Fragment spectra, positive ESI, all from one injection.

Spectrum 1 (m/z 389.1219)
	105.033=210 [C7H5O+ benzoyl]
	107.044=66
	109.065=168 [C7H9O+]
	137.060=326 [C8H9O2+]
	165.055=359 [C9H9O3+ (*c1coc(C=CC)c(OC)c1=O)]
	193.049=245 [C10H9O4+]
	211.061=999 [C10H11O5+]
	217.046=63
	233.046=174 [C12H9O5+]
	251.065=58
	299.053=185 [C16H11O6+ loss of C4H10O2]
	329.101=228 [C18H17O6+ (*c1cc(OC)cc(OC)c1C(=O)c1coc(C=CC)c(OC)c1=O)]
	357.098=658 [C19H17O7+ loss of CH4O]
	358.101=123
-> [M+H]+ of C20H20O8, probably 3-O-methylfunicone, CC=Cc1occ(C(=O)c2c(OC)cc(OC)cc2C(=O)OC)c(=O)c1OC. Likely class: Organooxygen compounds. Confidence 0.82. Retention 193 s.
Candidates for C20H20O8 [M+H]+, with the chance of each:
- 3-O-methylfunicone, CC=Cc1occ(C(=O)c2c(OC)cc(OC)cc2C(=O)OC)c(=O)c1OC (0.82)
- COC(=O)c1cc(OC)c(C2OC(=O)c3c(OC)cc(OC)cc32)c(OC)c1 (0.06)
- none of these (0.12)

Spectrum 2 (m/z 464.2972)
	180.066=176 [C9H10NO3+]
	182.082=999
	183.085=197
	196.099=161 [C10H14NO3+]
	206.083=204 [C11H12NO3+]
	220.097=118 [C12H14NO3+]
	222.111=167 [C12H16NO3+]
	236.129=276 [C13H18NO3+]
	238.108=535 [C12H16NO4+]
	252.122=123 [C13H18NO4+]
	266.142=230
	330.209=425 [C20H28NO3+]
	414.266=296 [C25H36NO4+ loss of CH6O2]
	446.293=150 [C26H40NO5+ loss of H2O]
-> Best ion formula, uncertain: C26H42NO6+. Confidence 0.59. Retention 212 s.

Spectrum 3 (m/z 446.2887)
	85.064=84 [C5H9O+]
	126.090=75 [C7H12NO+]
	135.115=36
	139.063=54
	140.068=71
	154.084=72
	167.057=36
	168.067=131 [C8H10NO3+]
	182.081=999
	183.089=107
	222.109=47
	330.205=738 [C20H28NO3+]
	331.207=79
	414.269=44 [C25H36NO4+ loss of CH4O]
-> Best ion formula, uncertain: C26H40NO5+. Confidence 0.57. Retention 243 s.
Candidates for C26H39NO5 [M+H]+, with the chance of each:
- Piericidin G, COc1[nH]c(CC=C(C)CC=CC(C)=CC(C)C(OC)C2(C)OC2C)c(C)c(=O)c1OC (0.19)
- COc1nc(CC=C(C)CC(C)=CC(C)=CC(C)C(O)C2(C)OC2C)c(C)c(O)c1OC (0.10)
- Piericidin C5, CCC1OC1(C)C(O)C(C)C=C(C)C=CCC(C)=CCc1nc(OC)c(OC)c(O)c1C (0.06)
- none of these (0.65)

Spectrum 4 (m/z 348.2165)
	119.082=133
	140.073=304
	147.116=148 [C11H15+]
	160.078=240 [C10H10NO+]
	168.069=315
	182.081=965
	188.068=146
	206.080=184 [C11H12NO3+]
	208.097=261 [C11H14NO3+]
	219.072=142
	220.099=204 [C12H14NO3+]
	236.131=201 [C13H18NO3+]
	330.206=999 [C20H28NO3+ loss of H2O]
	331.212=202
-> Best ion formula, uncertain: C20H30NO4+. Confidence 0.90. Retention 210 s.

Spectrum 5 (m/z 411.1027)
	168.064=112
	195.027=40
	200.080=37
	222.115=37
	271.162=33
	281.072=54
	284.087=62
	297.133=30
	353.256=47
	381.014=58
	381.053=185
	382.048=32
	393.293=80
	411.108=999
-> Ion formula C20H20NaO8+; adduct and structure open. Another ion of the same compound would help confirm this. Retention 194 s.

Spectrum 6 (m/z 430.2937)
	99.081=999 [C6H11O+]
	154.086=184 [C8H12NO2+]
	168.062=430
	178.091=151
	182.080=471
	183.090=167
	206.081=180 [C11H12NO3+]
	208.099=987 [C11H14NO3+]
	209.103=126
	221.104=127
	222.116=255
	236.133=148
	398.267=897 [C25H36NO3+ loss of CH4O]
	399.279=240
-> Best ion formula, uncertain: C26H40NO4+. Confidence 0.57. Retention 287 s.

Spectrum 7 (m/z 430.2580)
	154.082=148
	168.065=383 [C8H10NO3+]
	169.072=82
	182.081=999
	183.086=207
	192.063=83
	206.086=82
	220.098=201 [C12H14NO3+]
	221.099=84
	222.111=119 [C12H16NO3+]
	250.146=146 [C14H20NO3+]
	346.198=109 [C20H28NO4+ loss of C5H8O]
	412.245=300 [C25H34NO4+ loss of H2O]
	430.254=196 [C25H36NO5+ precursor]
-> Best ion formula, uncertain: C25H36NO5+. Confidence 0.78. Retention 242 s.

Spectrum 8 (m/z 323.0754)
	174.031=45
	180.066=31
	202.026=49
	230.021=305
	231.025=36
	245.045=999 [C13H9O5+ loss of C2H6O3]
	246.048=122
	305.065=64 [C15H13O7+ loss of H2O]
-> [M+H]+ of C15H14O8, probably COC(=O)c1c(O)c(O)cc2oc3c(c(=O)c12)COC(C)(O)C3. Likely class: Benzopyrans. Confidence 0.77. Retention 116 s.
Candidates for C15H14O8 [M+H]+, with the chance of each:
- COC(=O)c1c(O)c(O)cc2oc3c(c(=O)c12)COC(C)(O)C3 (0.77)
- none of these (0.23)

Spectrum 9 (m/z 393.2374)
	81.071=35
	84.080=63 [C5H10N+]
	119.074=39
	120.082=157 [C8H10N+]
	188.144=93 [C13H18N+]
	216.140=472 [C14H18NO+]
	234.151=999 [C14H20NO2+]
	235.154=141
	361.120=30
	393.242=379 [C21H33N2O5+ precursor]
-> Best ion formula, uncertain: C21H33N2O5+. Confidence 0.57. Retention 133 s.

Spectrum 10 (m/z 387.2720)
	79.053=88 [C6H7+]
	81.069=89 [C6H9+]
	85.065=76 [C5H9O+]
	91.055=145 [C7H7+]
	105.069=184 [C8H9+]
	107.085=242 [C8H11+]
	109.102=999 [C8H13+]
	123.117=97 [C9H15+]
	127.111=275 [C8H15O+]
	133.102=390 [C10H13+]
	151.113=448 [C10H15O+]
	170.954=75
	183.139=133 [C11H19O2+]
	248.967=48
-> Best ion formula, uncertain: C21H39O6+. Confidence 0.65. Retention 216 s.

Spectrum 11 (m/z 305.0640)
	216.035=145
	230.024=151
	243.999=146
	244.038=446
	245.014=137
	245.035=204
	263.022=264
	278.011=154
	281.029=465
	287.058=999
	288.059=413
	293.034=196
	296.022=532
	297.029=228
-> Ion formula C15H13O7+; adduct and structure open. Some main peaks are unassigned, so the spectrum may be mixed. Retention 138 s.

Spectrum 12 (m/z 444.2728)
	119.088=118
	139.062=106 [C4H11O5+]
	161.133=208 [C12H17+]
	168.066=547 [C8H10NO3+]
	182.081=999
	196.099=99 [C10H14NO3+]
	206.081=166 [C11H12NO3+]
	208.097=184 [C11H14NO3+]
	215.177=113 [C16H23+]
	224.129=130 [C12H18NO3+]
	236.131=119
	398.270=894 [C25H36NO3+ loss of CH2O2]
	399.270=154
	412.252=206 [C25H34NO4+ loss of CH4O]
-> Best ion formula, uncertain: C26H38NO5+. Confidence 0.65. Retention 270 s.

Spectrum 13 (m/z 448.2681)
	107.084=54 [C8H11+]
	140.070=59 [C7H10NO2+]
	154.084=58
	168.065=275 [C8H10NO3+]
	169.069=52
	182.081=999
	183.087=195
	306.169=115 [C17H24NO4+]
	328.189=67 [C20H26NO3+]
	334.163=82 [C18H24NO5+]
	346.202=116 [C20H28NO4+]
	412.248=63 [C25H34NO4+ loss of 2 H2O]
	430.262=149 [C25H36NO5+ loss of H2O]
	448.272=252 [C25H38NO6+ precursor]
-> Likely formula C25H37NO6 ([M+H]+, ion C25H38NO6+). Confidence 0.85. Retention 156 s.

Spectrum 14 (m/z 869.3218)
	147.056=95 [C8H7N2O+]
	183.091=185 [C12H11N2+]
	197.108=53 [C13H13N2+]
	199.126=82
	213.103=77 [C13H13N2O+]
	225.103=82
	243.114=646
	244.116=98
	271.109=999
	272.112=176
	417.158=406
	418.160=75
	435.168=443
	436.173=128
-> Best ion formula, uncertain: C46H45N8O10+. Another ion of the same compound would help confirm this. Confidence 0.57. Retention 148 s.

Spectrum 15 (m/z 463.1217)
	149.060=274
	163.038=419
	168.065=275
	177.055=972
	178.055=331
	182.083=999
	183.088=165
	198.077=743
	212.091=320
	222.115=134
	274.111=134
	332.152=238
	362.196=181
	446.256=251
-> Best ion formula, uncertain: C22H23O11+. A better scan would help confirm this. Some main peaks are unassigned, so the spectrum may be mixed. Retention 152 s.

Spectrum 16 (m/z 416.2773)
	85.066=186 [C5H9O+]
	168.066=843 [C8H10NO3+]
	176.062=116
	182.083=999
	183.090=367
	196.097=105 [C10H14NO3+]
	208.096=436 [C11H14NO3+]
	222.105=148
	236.127=153 [C13H18NO3+]
	278.179=111
	332.235=182
	398.267=682 [C25H36NO3+ loss of H2O]
	399.272=112
	416.282=583 [C25H38NO4+ precursor]
-> [M+H]+ of C25H37NO4; best candidate, uncertain: Piericidin-A1-CD, CC=C(C)C(O)C(C)C=C(C)C=CCC(C)=CCc1[nH]c(OC)c(OC)c(=O)c1C. Confidence 0.60. Retention 277 s.
Candidates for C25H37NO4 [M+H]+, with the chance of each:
- Piericidin-A1-CD, CC=C(C)C(O)C(C)C=C(C)C=CCC(C)=CCc1[nH]c(OC)c(OC)c(=O)c1C (0.60)
- COc1[nH]c(CC=C(C)CC=CC(C)=CC(C)C=CC(C)OC)c(C)c(=O)c1OC (0.10)
- COc1[nH]c(CC=C(C)CC=CC(C)=CC(C)C=C(C)C(C)O)c(C)c(=O)c1OC (0.08)
- CC=C(C)C(O)C(C)C=CC(C)=CCC(C)=CCc1[nH]c(OC)c(OC)c(=O)c1C (0.07)
- CC=CC(OC)C(C)C=C(C)C=CCC(C)=CCc1[nH]c(OC)c(OC)c(=O)c1C (0.07)
- none of these (0.08)

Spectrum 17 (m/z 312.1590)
	165.071=182 [C13H9+]
	194.073=284
	195.080=169 [C14H11O+]
	206.119=374 [C12H16NO2+]
	209.098=174 [C15H13O+]
	211.074=173 [C14H11O2+]
	222.068=156
	223.076=425 [C15H11O2+ loss of C4H11NO]
	238.097=595
	239.070=219 [C15H11O3+ loss of C4H11N]
	254.094=436
	269.117=999 [C17H17O3+ loss of C2H5N]
	283.132=269 [C18H19O3+ loss of CH3N]
	312.160=795 [C19H22NO3+ precursor]
-> [M+H]+ of C19H21NO3; best candidate, uncertain: Pronuciferine, COc1cc2c3c(c1OC)C1(C=CC(=O)C=C1)CC3N(C)CC2. Confidence 0.55. Retention 116 s.
Candidates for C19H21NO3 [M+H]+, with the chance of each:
- Pronuciferine, COc1cc2c3c(c1OC)C1(C=CC(=O)C=C1)CC3N(C)CC2 (0.55)
- COc1cc2c(cc1OC)C1(Cc3ccccc3O1)CN(C)C2 (0.08)
- none of these (0.37)

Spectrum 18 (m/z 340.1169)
	177.056=96 [C10H9O3+]
	210.090=105 [C14H12NO+]
	226.084=124
	236.077=112
	254.079=274 [C15H12NO3+ loss of C4H6O2]
	264.061=170
	282.078=456 [C16H12NO4+ loss of C3H6O]
	292.065=116
	307.093=154
	309.097=99
	310.072=165 [C17H12NO5+ loss of C2H6]
	325.094=999
	326.101=160
	340.119=977 [C19H18NO5+ precursor]
-> Likely formula C19H17NO5 ([M+H]+, ion C19H18NO5+). Confidence 0.83. Retention 167 s.

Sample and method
Mass spectrometer: Maxis II HD Bruker q-TOF
Material: methyl 2-(2-hydroxypropanoylamino)-3-methylbutanoate
Run type: standard
Project: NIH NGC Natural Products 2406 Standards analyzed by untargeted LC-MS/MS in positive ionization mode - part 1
